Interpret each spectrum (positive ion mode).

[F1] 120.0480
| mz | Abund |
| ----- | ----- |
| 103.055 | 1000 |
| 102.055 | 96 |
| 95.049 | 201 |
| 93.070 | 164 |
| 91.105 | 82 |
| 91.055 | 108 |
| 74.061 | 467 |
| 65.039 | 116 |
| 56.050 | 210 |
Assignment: Ion formula C4H10NOS+; adduct and structure open. This ion alone may not settle the call. Eluted at 35 s. Energy setting: 57.

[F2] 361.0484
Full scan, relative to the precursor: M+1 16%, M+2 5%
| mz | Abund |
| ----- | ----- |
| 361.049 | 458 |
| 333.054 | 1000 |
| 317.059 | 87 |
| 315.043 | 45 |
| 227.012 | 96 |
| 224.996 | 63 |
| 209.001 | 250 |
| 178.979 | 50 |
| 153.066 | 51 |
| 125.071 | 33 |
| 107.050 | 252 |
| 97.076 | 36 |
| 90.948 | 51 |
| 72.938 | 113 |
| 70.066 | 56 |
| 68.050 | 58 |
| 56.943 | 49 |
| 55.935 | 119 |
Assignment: Likely iron adduct ion: FeC15H17N2O5+. (p = 0.82). Eluted at 33 s. Energy setting: 57.

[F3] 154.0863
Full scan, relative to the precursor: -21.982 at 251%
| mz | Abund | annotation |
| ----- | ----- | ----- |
| 154.086 | 447 | C8H12NO2+ precursor |
| 136.076 | 354 | C8H10NO+ (loss of H2O) |
| 126.092 | 429 | C7H12NO+ (loss of CO) |
| 108.081 | 130 | C7H10N+ (loss of CH2O2) |
| 98.097 | 21 |  |
| 93.058 | 37 |  |
| 91.055 | 28 |  |
| 84.081 | 1000 | C5H10N+ (loss of C3H2O2) |
| 80.050 | 36 |  |
| 56.050 | 79 | C3H6N+ (loss of C5H6O2) |
| 55.055 | 25 |  |
Assignment: Ion C8H12NO2+, likely [M+H]+ of C8H11NO2; structure open. (p = 0.73). Eluted at 38 s. Energy setting: 57.

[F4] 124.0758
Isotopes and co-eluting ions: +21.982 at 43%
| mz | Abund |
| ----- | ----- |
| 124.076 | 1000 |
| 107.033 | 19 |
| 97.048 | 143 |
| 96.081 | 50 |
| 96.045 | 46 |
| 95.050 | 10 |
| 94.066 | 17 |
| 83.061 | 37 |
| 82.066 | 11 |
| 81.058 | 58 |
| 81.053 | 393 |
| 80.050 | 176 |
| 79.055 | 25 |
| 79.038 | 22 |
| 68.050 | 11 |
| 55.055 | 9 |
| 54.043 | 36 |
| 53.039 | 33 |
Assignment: Ion C7H10NO+, likely [M+H]+ of C7H9NO; structure open. Eluted at 38 s. Energy setting: 57.

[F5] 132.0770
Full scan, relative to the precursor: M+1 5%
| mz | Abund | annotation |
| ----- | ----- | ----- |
| 132.077 | 94 | C4H10N3O2+ precursor |
| 115.074 | 1000 |  |
| 101.035 | 73 | C3H5N2O2+ (loss of CH5N) |
| 98.072 | 629 |  |
| 86.097 | 980 |  |
| 86.085 | 133 |  |
| 84.032 | 37 |  |
| 83.048 | 94 |  |
| 71.061 | 483 | C3H7N2+ (loss of CH3NO2) |
| 70.053 | 25 |  |
| 69.070 | 58 |  |
| 69.045 | 40 | C3H5N2+ (loss of CH5NO2) |
| 58.029 | 80 | C2H4NO+ (loss of C2H6N2O) |
| 57.045 | 326 | C2H5N2+ (loss of C2H5NO2) |
| 56.050 | 87 | C3H6N+ (loss of CH4N2O2) |
| 55.030 | 30 |  |
Assignment: Tentative composition C4H10N3O2+. (p = 0.84). Eluted at 35 s. Energy setting: 57.

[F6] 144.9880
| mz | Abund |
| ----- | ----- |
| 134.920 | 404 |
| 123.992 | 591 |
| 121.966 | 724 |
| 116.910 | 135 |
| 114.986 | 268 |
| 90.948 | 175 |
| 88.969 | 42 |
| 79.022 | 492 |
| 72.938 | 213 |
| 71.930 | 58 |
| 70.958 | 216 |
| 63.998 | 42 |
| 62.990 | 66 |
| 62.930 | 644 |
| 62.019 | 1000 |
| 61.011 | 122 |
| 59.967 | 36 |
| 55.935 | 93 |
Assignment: Likely inorganic or metal-containing ion. (p = 0.80). Eluted at 35 s. Energy setting: 57.

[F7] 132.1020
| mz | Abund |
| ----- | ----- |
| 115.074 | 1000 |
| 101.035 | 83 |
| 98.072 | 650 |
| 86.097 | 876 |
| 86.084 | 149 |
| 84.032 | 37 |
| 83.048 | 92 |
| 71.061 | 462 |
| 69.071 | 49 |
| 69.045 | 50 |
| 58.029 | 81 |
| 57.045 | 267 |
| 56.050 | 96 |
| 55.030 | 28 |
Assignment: Ion formula C6H14NO2+; adduct and structure open. The spectrum may be mixed. Eluted at 35 s. Energy setting: 57.

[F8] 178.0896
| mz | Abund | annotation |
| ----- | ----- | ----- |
| 168.962 | 71 |  |
| 152.967 | 74 |  |
| 151.970 | 53 |  |
| 150.951 | 130 |  |
| 134.956 | 71 |  |
| 133.959 | 107 |  |
| 132.081 | 41 |  |
| 118.968 | 41 |  |
| 100.076 | 1000 | C5H10NO+ (loss of C2H6OS) |
| 90.948 | 49 |  |
| 79.022 | 209 | C2H7OS+ (loss of C5H9NO) |
| 72.938 | 103 |  |
| 61.011 | 54 | C2H5S+ (loss of C5H11NO2) |
| 59.931 | 47 |  |
| 56.943 | 69 |  |
| 56.050 | 56 | C3H6N+ (loss of C4H10O2S) |
| 55.946 | 51 |  |
| 55.935 | 81 |  |
Assignment: Ion C7H16NO2S+, likely [M+H]+ of C7H15NO2S; structure open. This scan alone may not settle the call. (p = 0.90). Eluted at 35 s. Energy setting: 57.

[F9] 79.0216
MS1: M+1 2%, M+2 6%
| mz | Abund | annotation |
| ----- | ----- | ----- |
| 79.022 | 894 | C2H7OS+ precursor |
| 63.998 | 1000 |  |
| 62.990 | 38 |  |
| 62.019 | 75 |  |
| 61.011 | 217 | C2H5S+ (loss of H2O) |
Assignment: Best structure, with high confidence: Dimethyl sulfoxide, C[S+](C)[O-] (C2H6OS, [M+H]+). (p = 0.90). Eluted at 37 s. Energy setting: 57.
Candidates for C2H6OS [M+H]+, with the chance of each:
Dimethyl sulfoxide, C[S+](C)[O-] (90%)
other (10%)

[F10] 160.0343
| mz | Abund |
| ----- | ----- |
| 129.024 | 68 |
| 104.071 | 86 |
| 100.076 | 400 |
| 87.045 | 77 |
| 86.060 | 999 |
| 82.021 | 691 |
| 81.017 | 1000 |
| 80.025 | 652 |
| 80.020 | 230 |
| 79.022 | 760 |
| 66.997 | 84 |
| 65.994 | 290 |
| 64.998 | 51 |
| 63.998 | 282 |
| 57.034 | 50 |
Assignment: No confident formula. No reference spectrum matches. Eluted at 37 s. Energy setting: 57.

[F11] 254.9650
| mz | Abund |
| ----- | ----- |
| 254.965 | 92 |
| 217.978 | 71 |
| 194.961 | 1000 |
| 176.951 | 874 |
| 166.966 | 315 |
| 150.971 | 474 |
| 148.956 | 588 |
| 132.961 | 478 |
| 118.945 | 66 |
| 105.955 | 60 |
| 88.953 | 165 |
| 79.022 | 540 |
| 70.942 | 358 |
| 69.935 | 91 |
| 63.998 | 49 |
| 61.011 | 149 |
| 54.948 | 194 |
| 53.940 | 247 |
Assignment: Likely inorganic or metal-containing ion. (p = 0.80). Eluted at 36 s. Energy setting: 57.

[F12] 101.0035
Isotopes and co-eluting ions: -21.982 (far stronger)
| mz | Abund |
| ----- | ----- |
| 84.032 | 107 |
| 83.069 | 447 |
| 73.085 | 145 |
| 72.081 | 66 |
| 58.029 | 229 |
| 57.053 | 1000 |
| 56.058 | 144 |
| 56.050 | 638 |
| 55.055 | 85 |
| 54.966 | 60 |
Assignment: No confident formula. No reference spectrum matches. Eluted at 36 s. Energy setting: 57.

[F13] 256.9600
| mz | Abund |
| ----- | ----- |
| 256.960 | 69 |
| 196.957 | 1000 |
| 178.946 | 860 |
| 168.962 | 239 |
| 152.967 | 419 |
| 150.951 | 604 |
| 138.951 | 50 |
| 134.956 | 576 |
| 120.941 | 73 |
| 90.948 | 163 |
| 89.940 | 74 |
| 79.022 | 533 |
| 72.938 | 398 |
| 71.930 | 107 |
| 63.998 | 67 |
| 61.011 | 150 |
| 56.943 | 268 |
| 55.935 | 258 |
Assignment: Likely inorganic or metal-containing ion. (p = 0.80). Eluted at 38 s. Energy setting: 57.

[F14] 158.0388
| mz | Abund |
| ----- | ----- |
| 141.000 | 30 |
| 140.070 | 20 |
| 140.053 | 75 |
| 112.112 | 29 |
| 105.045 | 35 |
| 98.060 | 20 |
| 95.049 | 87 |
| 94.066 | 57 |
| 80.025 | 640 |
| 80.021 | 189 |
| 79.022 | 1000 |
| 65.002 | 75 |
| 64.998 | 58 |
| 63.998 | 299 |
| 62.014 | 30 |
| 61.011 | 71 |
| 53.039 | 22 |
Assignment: Ion formula C4H13O2S2+; adduct and structure open. The selected precursor is its M+1 isotope peak. (p = 0.96). Eluted at 35 s. Energy setting: 57.

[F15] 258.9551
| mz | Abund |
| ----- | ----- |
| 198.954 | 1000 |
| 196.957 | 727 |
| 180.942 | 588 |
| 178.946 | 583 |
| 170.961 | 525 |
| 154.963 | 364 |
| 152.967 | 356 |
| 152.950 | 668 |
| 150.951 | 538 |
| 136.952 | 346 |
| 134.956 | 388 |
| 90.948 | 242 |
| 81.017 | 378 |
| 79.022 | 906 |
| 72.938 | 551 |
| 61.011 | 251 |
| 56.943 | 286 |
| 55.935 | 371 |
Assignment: Likely inorganic or metal-containing ion. (p = 0.80). Eluted at 36 s. Energy setting: 57.

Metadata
Acquired on: Thermo Q Exactive HF hybrid Orbitrap
Dose: 20 µM
Run type: medium control
Material: bacterial growth medium
Treatment: Nizatidine
Medium: Brain Heart Infusion
Sample metadata: sample source: bacterial growth media
Data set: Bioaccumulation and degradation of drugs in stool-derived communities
